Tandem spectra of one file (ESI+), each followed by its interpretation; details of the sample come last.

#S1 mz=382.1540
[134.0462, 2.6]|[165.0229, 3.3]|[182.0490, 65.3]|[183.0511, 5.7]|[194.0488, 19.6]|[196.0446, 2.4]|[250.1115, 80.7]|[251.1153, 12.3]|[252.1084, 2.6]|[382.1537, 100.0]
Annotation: [M+H]+ of C16H23N5O4S, probably CSc1nc(NCC=C(C)C)c2ncn(C3OC(CO)C(O)C3O)c2n1. Observed at 4.7 min.
Chance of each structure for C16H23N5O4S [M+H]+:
CSc1nc(NCC=C(C)C)c2ncn(C3OC(CO)C(O)C3O)c2n1 (0.74)
something else (0.26)
Fragment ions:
165.0229 C6H5N4S+
250.1115 C11H16N5S+ (*n1cnc2c(NCC=C(C)C)nc(SC)nc21)
382.1537 C16H24N5O4S+ precursor

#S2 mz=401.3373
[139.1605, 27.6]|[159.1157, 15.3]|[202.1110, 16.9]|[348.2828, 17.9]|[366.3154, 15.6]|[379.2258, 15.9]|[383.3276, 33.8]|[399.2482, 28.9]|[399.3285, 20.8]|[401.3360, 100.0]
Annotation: Best ion formula, uncertain: C22H45N2O4+. A better scan would help confirm this. Much of the strong signal is not assigned to this ion. Observed at 4.7 min.

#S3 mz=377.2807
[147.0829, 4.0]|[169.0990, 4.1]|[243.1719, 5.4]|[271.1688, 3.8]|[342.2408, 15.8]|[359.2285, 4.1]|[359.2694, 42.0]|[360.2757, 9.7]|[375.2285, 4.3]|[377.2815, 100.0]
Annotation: Best ion formula, uncertain: C22H37N2O3+. A better scan would help confirm this. Observed at 4.7 min.
Fragment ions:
342.2408 C22H32NO2+ (H2O + NH3 lost)
359.2694 C22H35N2O2+ (H2O lost)
377.2815 C22H37N2O3+ precursor

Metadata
Sample origin: Mus musculus
Instrument: maXis
Sample metadata: genotype: wild type; method: reverse phase C18, ESI positive, maXis Impact HD; time: 6 months; material: feces; extract: ethanol-water (9:1); treatment: normal chow diet; strain: C57Bl/6; antibiotics: none
Dataset: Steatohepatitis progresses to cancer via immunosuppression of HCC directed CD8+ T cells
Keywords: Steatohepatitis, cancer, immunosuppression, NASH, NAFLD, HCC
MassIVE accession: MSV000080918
